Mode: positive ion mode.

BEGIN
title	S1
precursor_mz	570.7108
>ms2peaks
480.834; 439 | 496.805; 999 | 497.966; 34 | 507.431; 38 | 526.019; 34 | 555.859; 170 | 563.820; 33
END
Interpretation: Likely inorganic or metal-containing ion. RT 0.3 min. Collision energy 35.

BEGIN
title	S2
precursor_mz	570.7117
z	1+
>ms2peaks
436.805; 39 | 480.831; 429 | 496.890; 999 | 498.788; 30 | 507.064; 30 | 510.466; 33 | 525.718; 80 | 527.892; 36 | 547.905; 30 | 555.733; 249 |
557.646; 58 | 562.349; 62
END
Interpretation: Likely inorganic or metal-containing ion. RT 0.3 min. Collision energy 35.

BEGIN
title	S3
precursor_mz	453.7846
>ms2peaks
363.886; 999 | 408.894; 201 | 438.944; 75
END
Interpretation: Likely inorganic or metal-containing ion. RT 0.3 min. Collision energy 35.

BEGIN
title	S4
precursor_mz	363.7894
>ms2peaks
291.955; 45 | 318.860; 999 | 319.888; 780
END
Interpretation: Likely inorganic or metal-containing ion. RT 0.3 min. Collision energy 35.

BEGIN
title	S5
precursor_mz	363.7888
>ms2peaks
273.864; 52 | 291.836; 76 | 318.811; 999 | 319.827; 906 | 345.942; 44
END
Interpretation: Likely inorganic or metal-containing ion. RT 0.4 min. Collision energy 35.

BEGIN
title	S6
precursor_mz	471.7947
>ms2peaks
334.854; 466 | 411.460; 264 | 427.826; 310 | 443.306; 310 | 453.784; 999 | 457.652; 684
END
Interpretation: Likely inorganic or metal-containing ion. RT 0.6 min. Collision energy 35.

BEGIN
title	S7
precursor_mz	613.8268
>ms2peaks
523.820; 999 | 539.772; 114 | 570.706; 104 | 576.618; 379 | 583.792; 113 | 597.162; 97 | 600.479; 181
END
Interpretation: Likely inorganic or metal-containing ion. The spectrum may be mixed. RT 0.6 min. Collision energy 35.

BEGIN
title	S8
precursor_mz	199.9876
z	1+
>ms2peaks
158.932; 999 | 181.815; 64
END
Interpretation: Likely inorganic or metal-containing ion. RT 5.1 min. Collision energy 35.

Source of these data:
Listed for the study as a whole: Petroselinum crispum, blank sample
Mass spectrometer: LTQ-FT (Thermo Fisher Scientific)
Sample metadata: cultivar: Paramount; tissue: root; treatment: cultivation shelf grown, 15N labeled
Study: LC-MS analysis of parsley
